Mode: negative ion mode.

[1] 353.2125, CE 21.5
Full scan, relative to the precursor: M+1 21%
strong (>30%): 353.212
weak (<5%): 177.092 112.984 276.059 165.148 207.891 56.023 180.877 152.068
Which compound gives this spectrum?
Ion formula probably C23H29O3-. Elutes at 2094 s.

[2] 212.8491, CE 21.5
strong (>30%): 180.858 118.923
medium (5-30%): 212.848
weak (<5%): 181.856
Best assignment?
Reads as inorganic or metal-containing ion. Estimated probability 0.80. The spectrum may be mixed. Elutes at 2093 s.

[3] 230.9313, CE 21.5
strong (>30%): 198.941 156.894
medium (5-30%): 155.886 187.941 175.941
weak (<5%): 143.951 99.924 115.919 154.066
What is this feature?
Reads as inorganic or metal-containing ion. Estimated probability 0.80. Elutes at 2092 s.

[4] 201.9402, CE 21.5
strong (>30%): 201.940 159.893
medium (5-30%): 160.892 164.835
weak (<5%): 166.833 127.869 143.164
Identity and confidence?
Reads as inorganic or metal-containing ion. Estimated probability 0.80. Elutes at 2094 s.

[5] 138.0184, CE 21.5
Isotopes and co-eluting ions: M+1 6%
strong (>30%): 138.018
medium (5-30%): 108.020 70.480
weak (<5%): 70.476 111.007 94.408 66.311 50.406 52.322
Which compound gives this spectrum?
Reads as inorganic or metal-containing ion. This scan alone may not settle the call. Estimated probability 0.78. Elutes at 2090 s.

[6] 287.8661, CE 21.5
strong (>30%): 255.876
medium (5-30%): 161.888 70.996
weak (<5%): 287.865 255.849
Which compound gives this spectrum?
Reads as inorganic or metal-containing ion. Estimated probability 0.80. Elutes at 2092 s.

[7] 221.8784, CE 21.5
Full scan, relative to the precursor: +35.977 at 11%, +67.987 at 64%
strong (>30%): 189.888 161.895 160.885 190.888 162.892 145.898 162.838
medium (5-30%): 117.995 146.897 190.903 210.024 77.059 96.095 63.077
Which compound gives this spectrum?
Reads as inorganic or metal-containing ion. Estimated probability 0.80. Elutes at 2094 s.

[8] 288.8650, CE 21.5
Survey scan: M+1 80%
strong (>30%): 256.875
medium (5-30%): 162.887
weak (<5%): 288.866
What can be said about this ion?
Reads as inorganic or metal-containing ion. Estimated probability 0.65. Elutes at 2092 s.

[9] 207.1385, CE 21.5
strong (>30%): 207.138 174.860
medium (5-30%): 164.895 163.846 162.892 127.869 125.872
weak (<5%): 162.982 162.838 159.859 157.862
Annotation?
Reads as inorganic or metal-containing ion. Estimated probability 0.80. The spectrum may be mixed. Elutes at 2093 s.

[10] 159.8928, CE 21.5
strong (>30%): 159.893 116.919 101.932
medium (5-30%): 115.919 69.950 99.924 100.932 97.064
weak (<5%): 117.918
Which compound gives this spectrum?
Reads as inorganic or metal-containing ion. Estimated probability 0.80. The spectrum may be mixed. Elutes at 2092 s.

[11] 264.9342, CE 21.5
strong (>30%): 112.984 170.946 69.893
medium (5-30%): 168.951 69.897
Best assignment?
Reads as inorganic or metal-containing ion. Estimated probability 0.65. Elutes at 2092 s.

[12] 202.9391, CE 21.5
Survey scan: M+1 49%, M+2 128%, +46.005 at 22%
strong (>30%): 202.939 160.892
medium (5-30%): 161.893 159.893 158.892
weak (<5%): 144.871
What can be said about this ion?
Reads as inorganic or metal-containing ion. Estimated probability 0.80. Elutes at 2094 s.

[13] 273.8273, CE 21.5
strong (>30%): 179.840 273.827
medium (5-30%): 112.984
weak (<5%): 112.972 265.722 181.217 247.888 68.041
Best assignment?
Reads as inorganic or metal-containing ion. This scan alone may not settle the call. Estimated probability 0.78. Elutes at 2092 s.

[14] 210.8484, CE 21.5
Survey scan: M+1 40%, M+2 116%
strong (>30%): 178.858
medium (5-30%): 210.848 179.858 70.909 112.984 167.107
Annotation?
Reads as inorganic or metal-containing ion. Estimated probability 0.80. Elutes at 2093 s.

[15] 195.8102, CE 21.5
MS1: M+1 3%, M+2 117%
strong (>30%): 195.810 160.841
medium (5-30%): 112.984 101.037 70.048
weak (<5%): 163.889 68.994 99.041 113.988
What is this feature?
Reads as inorganic or metal-containing ion. Estimated probability 0.80. Elutes at 2094 s.

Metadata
Source: Solanum lycopersicum
Mass spectrometer: Thermo Q Exactive Plus Orbitrap
Treatment: control (no waterlogging)
Method: C30 reversed phase, negative mode
Extract: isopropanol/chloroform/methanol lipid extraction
Strain: Moneymaker
Material: roots
Run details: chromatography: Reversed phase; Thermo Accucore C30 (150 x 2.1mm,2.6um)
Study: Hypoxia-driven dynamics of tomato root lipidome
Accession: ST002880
